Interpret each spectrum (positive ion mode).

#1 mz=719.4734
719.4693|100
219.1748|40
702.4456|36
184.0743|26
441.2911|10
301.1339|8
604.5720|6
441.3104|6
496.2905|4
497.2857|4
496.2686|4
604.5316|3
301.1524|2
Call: Losses from the precursor: NH3 to 702.4456. Formula candidates: C42H63N4O6+ (83% of fragment height). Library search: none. Retention time: 5.2 min.

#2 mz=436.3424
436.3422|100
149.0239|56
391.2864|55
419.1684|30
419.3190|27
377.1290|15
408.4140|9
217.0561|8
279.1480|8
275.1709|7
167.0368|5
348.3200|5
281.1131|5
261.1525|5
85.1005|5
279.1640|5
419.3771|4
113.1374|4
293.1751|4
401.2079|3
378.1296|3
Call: Tentatively Diisononyl phthalate, CC(C)CCCCCCOC(=O)c1ccccc1C(=O)OCCCCCCC(C)C or a related isomer (C26H42O4, [M+NH4]+). Likely class: Benzene and substituted derivatives. A better scan would help confirm this. (p = 0.54). Retention time: 5.3 min.
Assigned peaks: 85.1005 = C6H13+; 149.0239 = C8H5O3+; 293.1751 = C17H25O4+; 391.2864 = C24H39O4+ (C2H7N lost); 436.3422 = C26H46NO4+ precursor
Structure candidates for C26H42O4 [M+NH4]+, most likely first: Diisononyl phthalate, CC(C)CCCCCCOC(=O)c1ccccc1C(=O)OCCCCCCC(C)C: 23%; Dinonyl phthalate, CCCCCCCCCOC(=O)c1ccccc1C(=O)OCCCCCCCCC: 5%; Octyl decyl phthalate, CCCCCCCCCCOC(=O)c1ccccc1C(=O)OCCCCCCCC: 5%; bis(2-ethylheptyl) benzene-1,2-dicarboxylate, CCCCCC(CC)COC(=O)c1ccccc1C(=O)OCC(CC)CCCCC: 3%; 2-octadecoxycarbonylbenzoic acid, CCCCCCCCCCCCCCCCCCOC(=O)c1ccccc1C(=O)O: 3%; none of these: 61%

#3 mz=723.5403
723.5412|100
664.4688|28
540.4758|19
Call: Tentatively the lipid SM 34:2;O2 (C39H77N2O6P, [M+Na]+). (p = 0.55). Retention time: 5.3 min.
Assigned peaks: 664.4688 = C36H68NNaO6P+ (C3H9N lost); 723.5412 = C39H77N2NaO6P+ precursor

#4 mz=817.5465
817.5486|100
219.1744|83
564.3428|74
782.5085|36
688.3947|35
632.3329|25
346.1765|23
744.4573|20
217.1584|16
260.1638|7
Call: Ion C48H73N4O7+, likely [M+NH4]+ of C48H69N3O7; structure open. Likely class: Benzene and substituted derivatives. (p = 0.74). Retention time: 5.3 min.
Assigned peaks: 217.1584 = C15H21O+; 219.1744 = C15H23O+; 260.1638 = C16H22NO2+; 346.1765 = C18H24N3O4+; 564.3428 = C33H46N3O5+; 632.3329 = C36H46N3O7+; 688.3947 = C40H54N3O7+; 744.4573 = C44H62N3O7+ (C4H11N lost); 782.5085 = C48H68N3O6+ (H2O + NH3 lost); 817.5486 = C48H73N4O7+ precursor
Structure candidates for C48H69N3O7 [M+NH4]+, most likely first: CC(C)(C)c1cc(Cn2c(=O)n(Cc3cc(C(C)(C)C)c(O)c(C(C)(C)C)c3)c(=O)n(C(O)c3cc(C(C)(C)C)c(O)c(C(C)(C)C)c3)c2=O)cc(C(C)(C)C)c1O (in silico): 12%; CC(C)(C)c1cc(Cn2c(=O)n(Cc3cc(C(C)(C)C)c(O)c(C(C)(C)C)c3)c(=O)n(Cc3cc(C(C)(C)C)c(O)c(C(C)(C)CO)c3)c2=O)cc(C(C)(C)C)c1O (in silico): 4%; none of these: 84%

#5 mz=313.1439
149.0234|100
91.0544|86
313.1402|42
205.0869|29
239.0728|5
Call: Likely Benzyl butyl phthalate, CCCCOC(=O)c1ccccc1C(=O)OCc1ccccc1 or a close isomer (C19H20O4, [M+H]+). Likely class: Benzene and substituted derivatives. (p = 0.72). Retention time: 5.3 min.
Assigned peaks: 91.0544 = C7H7+; 149.0234 = C8H5O3+; 205.0869 = C12H13O3+; 313.1402 = C19H21O4+ precursor
Structure candidates for C19H20O4 [M+H]+, most likely first: Benzyl butyl phthalate, CCCCOC(=O)c1ccccc1C(=O)OCc1ccccc1: 72%; none of these: 28%

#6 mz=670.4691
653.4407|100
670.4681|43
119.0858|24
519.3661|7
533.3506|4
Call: Ion C40H64NO7+, likely [M+NH4]+ of C40H60O7; structure open. (p = 0.78). Retention time: 5.4 min.
Assigned peaks: 119.0858 = C9H11+; 519.3661 = C31H51O6+; 533.3506 = C31H49O7+; 653.4407 = C40H61O7+ (NH3 lost); 670.4681 = C40H64NO7+ precursor
Structure candidates for C40H60O7 [M+NH4]+, most likely first: CCCCCCCCCCCCCCCCCC(=O)OCC(O)C1OC(c2ccc(C)cc2)OC2COC(c3ccc(C)cc3)OC21: 30%; CCCCCCCCCCCCCCCCCC(=O)OCC(O)C1OC(c2ccc(C)c(C)c2)OC2COC(c3ccccc3)OC21 (in silico): 3%; CCCCCCCCCCCCCCCC(=O)OCC(O)C1OC(c2ccc(CC)cc2)OC2COC(c3ccc(CC)cc3)OC21 (in silico): 3%; none of these: 64%

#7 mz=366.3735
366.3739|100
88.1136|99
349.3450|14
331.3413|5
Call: The ion is C24H48NO+. A better scan would help confirm this. Retention time: 5.4 min.

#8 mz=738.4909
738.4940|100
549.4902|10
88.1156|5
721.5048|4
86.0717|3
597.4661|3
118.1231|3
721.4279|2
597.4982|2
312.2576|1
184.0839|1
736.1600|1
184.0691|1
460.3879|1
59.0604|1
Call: Low-mass fragments fit 118.1231 C6H16NO+, 59.0604 C2H7N2+. No formula scored well. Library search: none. Retention time: 5.4 min.

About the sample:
Run type: pooled QC
Data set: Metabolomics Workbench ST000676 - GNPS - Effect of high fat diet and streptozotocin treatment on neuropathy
